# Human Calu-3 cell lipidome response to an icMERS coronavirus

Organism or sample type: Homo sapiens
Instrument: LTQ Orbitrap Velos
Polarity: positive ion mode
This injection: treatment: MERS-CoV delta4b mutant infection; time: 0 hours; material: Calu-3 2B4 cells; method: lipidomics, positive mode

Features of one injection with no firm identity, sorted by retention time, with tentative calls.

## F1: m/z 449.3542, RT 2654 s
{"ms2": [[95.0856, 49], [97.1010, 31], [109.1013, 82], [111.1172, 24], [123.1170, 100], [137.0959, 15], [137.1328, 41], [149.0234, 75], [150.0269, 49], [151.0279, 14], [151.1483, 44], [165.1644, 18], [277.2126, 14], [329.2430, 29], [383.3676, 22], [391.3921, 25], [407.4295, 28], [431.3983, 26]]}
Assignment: Fragments with one fitting formula: 151.1483 C11H19+, 137.1328 C10H17+, 123.1170 C9H15+, 109.1013 C8H13+, 95.0856 C7H11+.

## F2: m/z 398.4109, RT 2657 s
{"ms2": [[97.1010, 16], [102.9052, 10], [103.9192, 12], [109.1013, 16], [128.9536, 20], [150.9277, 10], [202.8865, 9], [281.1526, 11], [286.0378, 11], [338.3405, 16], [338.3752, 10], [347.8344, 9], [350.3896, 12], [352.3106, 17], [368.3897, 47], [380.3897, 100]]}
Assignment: Fragments with one fitting formula: 109.1013 C8H13+, 97.1010 C7H13+.

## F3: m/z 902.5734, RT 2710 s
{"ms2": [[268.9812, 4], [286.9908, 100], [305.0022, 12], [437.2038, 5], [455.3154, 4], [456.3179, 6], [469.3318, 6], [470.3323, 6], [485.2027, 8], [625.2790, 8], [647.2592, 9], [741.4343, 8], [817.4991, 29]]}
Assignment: Ion formula probably C47H85NO13P+. This ion alone may not settle the call.

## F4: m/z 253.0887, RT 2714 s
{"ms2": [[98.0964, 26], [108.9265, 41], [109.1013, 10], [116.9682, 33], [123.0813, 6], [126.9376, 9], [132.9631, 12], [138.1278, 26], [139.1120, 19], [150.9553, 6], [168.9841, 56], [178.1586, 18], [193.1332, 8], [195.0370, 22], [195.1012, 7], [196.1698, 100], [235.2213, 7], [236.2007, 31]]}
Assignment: Fragments with one fitting formula: 139.1120 C9H15O+, 123.0813 C8H11O+, 109.1013 C8H13+.

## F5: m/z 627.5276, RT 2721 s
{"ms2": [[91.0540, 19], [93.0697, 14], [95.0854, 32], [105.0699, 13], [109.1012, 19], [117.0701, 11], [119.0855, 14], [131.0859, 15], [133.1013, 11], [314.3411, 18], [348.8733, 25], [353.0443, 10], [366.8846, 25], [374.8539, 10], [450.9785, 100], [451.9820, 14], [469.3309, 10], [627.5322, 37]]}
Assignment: Fragments with one fitting formula: 131.0859 C10H11+, 119.0855 C9H11+, 109.1012 C8H13+, 95.0854 C7H11+, 91.0540 C7H7+. Often a marker: 91.0540 (benzyl or tropylium); isomers are possible.

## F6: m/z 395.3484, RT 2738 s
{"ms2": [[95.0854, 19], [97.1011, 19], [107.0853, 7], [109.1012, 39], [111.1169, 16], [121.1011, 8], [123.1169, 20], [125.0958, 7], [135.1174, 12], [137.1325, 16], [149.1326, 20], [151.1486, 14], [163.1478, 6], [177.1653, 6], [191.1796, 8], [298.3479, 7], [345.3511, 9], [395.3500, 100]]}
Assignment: Fragments with one fitting formula: 149.1326 C11H17+, 123.1169 C9H15+, 109.1012 C8H13+, 97.1011 C7H13+, 95.0854 C7H11+. Ranked ion formulas (unconfirmed): C23H48NaO3+ 0.10.

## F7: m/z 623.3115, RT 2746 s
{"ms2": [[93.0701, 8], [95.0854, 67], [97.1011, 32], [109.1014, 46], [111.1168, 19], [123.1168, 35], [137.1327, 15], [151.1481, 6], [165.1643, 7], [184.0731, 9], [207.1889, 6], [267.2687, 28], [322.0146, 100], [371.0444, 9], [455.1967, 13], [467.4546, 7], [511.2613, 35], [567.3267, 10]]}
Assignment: Fragments with one fitting formula: 123.1168 C9H15+, 111.1168 C8H15+, 109.1014 C8H13+, 97.1011 C7H13+, 95.0854 C7H11+.

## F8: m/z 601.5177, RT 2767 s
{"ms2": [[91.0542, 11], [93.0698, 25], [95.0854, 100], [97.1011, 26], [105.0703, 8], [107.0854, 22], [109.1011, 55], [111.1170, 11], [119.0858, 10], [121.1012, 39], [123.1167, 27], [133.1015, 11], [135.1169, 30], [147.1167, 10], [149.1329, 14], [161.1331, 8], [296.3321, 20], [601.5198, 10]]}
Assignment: C39H69O4+; most likely C39H70O5 as [M+H-H2O]+. No structure assigned.

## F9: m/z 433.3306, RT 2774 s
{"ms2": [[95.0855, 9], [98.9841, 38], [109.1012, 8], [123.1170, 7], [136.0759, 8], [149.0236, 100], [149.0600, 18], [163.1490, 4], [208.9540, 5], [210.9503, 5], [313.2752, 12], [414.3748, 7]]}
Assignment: Fragment formulas: 313.2752 C19H37O3+, 149.0600 C9H9O2+, 149.0236 C8H5O3+, 95.0855 C7H11+. Ion formula probably C27H45O4+.
Structure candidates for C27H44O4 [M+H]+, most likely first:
2-O-decyl 1-O-nonyl benzene-1,2-dicarboxylate, CCCCCCCCCCOC(=O)c1ccccc1C(=O)OCCCCCCCCC (0.16)
other (0.84)

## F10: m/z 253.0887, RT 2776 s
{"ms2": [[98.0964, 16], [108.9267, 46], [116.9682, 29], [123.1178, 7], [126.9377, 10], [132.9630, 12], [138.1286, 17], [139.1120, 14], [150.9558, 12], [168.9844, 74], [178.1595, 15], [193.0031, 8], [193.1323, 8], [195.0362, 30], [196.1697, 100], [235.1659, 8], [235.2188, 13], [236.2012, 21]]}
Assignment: Fragments with one fitting formula: 139.1120 C9H15O+, 123.1178 C9H15+.

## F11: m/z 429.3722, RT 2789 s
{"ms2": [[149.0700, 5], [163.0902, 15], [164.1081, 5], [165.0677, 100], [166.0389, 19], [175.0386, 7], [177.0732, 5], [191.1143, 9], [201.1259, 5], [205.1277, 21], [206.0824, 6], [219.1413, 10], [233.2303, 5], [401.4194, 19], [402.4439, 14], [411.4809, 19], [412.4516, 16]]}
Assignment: Composition C29H49O2+; not identified further. This scan alone may not settle the call. Some main peaks are unassigned, so the spectrum may be mixed.

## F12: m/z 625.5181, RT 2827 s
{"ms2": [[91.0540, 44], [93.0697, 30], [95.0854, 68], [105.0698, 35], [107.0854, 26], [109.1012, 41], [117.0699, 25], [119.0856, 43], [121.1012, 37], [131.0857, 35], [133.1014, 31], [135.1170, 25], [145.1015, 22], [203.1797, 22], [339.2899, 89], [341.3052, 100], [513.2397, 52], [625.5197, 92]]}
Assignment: Ion formula probably C41H69O4+.

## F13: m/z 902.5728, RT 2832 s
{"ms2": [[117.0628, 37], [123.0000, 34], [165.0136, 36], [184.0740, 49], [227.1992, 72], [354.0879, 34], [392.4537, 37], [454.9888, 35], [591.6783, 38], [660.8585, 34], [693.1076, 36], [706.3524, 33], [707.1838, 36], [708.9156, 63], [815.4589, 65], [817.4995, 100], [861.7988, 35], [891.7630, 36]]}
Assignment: Ion formula probably C47H85NO13P+.

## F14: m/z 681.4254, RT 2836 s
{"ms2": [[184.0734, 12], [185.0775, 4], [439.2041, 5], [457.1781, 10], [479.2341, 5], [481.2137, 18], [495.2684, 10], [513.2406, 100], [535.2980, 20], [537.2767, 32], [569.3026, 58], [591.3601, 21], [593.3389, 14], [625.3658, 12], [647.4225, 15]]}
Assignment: Precursor loses C4H8 to 625.3658. Ranked ion formulas (unconfirmed): C43H57N2O5+ 0.39.

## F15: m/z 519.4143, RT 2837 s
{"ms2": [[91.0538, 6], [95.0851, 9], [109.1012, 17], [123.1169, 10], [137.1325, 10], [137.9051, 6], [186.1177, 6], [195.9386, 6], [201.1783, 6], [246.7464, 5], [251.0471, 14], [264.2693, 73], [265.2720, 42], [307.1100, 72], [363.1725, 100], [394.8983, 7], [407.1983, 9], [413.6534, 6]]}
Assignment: Fragments with one fitting formula: 137.1325 C10H17+, 123.1169 C9H15+, 109.1012 C8H13+, 95.0851 C7H11+, 91.0538 C7H7+.

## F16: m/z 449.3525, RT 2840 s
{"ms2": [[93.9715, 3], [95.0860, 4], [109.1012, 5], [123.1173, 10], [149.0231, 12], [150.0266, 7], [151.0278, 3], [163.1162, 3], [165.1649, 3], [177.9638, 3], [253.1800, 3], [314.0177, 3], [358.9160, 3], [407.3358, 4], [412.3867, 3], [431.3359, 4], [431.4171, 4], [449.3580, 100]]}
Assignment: Fragments with one fitting formula: 123.1173 C9H15+, 109.1012 C8H13+, 95.0860 C7H11+.

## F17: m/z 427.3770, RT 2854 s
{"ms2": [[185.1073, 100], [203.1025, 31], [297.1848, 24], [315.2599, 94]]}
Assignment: Ion formula probably C26H51O4+. This scan alone may not settle the call. Some main peaks are unassigned, so the spectrum may be mixed.

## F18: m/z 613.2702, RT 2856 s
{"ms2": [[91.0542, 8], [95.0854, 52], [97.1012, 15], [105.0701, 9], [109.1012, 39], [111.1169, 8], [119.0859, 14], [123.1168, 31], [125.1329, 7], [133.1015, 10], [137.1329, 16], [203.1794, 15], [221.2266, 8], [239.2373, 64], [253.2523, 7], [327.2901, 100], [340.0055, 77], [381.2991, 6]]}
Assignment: Fragments with one fitting formula: 137.1329 C10H17+, 123.1168 C9H15+, 109.1012 C8H13+, 97.1012 C7H13+, 95.0854 C7H11+.

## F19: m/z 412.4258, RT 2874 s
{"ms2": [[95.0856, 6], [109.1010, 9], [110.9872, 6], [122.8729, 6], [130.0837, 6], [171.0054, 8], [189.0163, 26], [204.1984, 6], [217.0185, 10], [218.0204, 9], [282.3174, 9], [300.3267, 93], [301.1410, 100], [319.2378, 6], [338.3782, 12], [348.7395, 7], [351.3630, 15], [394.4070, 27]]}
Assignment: Fragments with one fitting formula: 109.1010 C8H13+, 95.0856 C7H11+.

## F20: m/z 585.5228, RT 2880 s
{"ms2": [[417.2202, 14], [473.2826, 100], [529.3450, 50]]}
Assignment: Ion formula probably C39H69O3+. This scan alone may not settle the call. Some main peaks are unassigned, so the spectrum may be mixed.

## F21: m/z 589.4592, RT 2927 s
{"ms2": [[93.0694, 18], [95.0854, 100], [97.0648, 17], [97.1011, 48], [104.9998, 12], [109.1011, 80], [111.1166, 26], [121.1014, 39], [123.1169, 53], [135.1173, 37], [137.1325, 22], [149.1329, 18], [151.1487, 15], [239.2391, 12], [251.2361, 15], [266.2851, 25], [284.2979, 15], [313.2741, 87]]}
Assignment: Fragments with one fitting formula: 123.1169 C9H15+, 121.1014 C9H13+, 109.1011 C8H13+, 97.1011 C7H13+, 95.0854 C7H11+. Ranked ion formulas (unconfirmed): C40H61O3+ 0.58; C32H65N2O5S+ 0.21.

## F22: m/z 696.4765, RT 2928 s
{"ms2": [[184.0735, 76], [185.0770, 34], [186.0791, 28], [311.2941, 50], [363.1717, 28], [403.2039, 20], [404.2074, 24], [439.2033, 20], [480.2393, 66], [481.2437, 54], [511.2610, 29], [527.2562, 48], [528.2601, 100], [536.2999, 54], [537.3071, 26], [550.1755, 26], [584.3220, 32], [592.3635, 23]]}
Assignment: Ion formula probably C42H67NO5P+. This scan alone may not settle the call.

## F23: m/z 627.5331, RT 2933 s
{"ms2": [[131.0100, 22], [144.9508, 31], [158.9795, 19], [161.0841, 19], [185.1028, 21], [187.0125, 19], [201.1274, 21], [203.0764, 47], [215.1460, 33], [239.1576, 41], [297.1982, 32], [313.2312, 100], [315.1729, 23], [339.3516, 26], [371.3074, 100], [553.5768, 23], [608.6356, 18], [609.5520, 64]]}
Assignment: Composition C41H71O4+; not identified further. This scan alone may not settle the call. Some main peaks are unassigned, so the spectrum may be mixed.

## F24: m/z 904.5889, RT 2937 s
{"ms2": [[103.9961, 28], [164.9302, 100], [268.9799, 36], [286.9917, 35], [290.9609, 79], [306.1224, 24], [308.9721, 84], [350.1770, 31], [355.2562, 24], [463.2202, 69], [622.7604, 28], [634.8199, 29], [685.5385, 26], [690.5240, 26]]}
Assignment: Ion formula probably C47H87NO13P+.

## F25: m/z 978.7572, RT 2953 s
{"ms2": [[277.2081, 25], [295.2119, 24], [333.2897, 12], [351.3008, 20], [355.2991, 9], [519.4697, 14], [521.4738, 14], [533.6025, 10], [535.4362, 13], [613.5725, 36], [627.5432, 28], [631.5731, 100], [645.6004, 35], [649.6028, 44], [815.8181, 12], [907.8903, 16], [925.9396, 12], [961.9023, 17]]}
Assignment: Ion formula probably C57H104NO11+. Likely class: Glycerolipids. This scan alone may not settle the call.
